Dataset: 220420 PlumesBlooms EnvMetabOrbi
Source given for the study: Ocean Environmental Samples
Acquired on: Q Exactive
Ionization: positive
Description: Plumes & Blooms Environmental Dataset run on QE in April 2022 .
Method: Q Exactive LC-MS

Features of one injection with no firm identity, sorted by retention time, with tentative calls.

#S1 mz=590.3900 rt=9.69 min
83.0858,"5.61" C6H11+
87.0442,"6.92" C4H7O2+
89.0599,"5.04" C4H9O2+
93.0700,"5.33" C7H9+
117.0548,"100.00" C5H9O3+
121.0649,"17.42" C8H9O+
133.0650,"7.85" C9H9O+
147.0806,"9.03" C10H11O+
161.0811,"10.72" C7H13O4+
161.0962,"4.64" C11H13O+
165.0912,"9.56" C10H13O2+
175.1121,"5.00" C12H15O+
209.1170,"4.29" C12H17O3+
245.1904,"4.01" C17H25O+
289.2166,"6.05" C19H29O2+
Annotation: Tentative composition C30H56NO10+. (p = 0.56)

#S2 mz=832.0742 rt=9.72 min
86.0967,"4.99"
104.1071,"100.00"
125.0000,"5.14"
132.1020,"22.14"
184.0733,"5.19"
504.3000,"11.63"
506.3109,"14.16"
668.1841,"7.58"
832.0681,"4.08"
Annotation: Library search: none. Formula: undetermined. Small ions: 132.1020 C6H14NO2+, 104.1071 C5H14NO+.

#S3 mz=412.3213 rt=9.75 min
81.0700,"4.44" C6H9+
91.0544,"18.60" C7H7+
93.0701,"4.01" C7H9+
95.0857,"5.13" C7H11+
105.0701,"4.05" C8H9+
107.0857,"6.12" C8H11+
109.1012,"4.85" C8H13+
119.0858,"4.64" C9H11+
121.1015,"4.64" C9H13+
133.1013,"4.73" C10H13+
147.1172,"3.49" C11H15+
159.1164,"3.45" C12H15+
161.0963,"3.51" C11H13O+
171.1171,"3.60" C13H15+
320.2586,"15.67" C20H34NO2+ loss of C7H8
363.1793,"3.84"
377.2383,"3.54"
412.3226,"100.00" precursor
Annotation: Tentative composition C27H42NO2+. (p = 0.82)
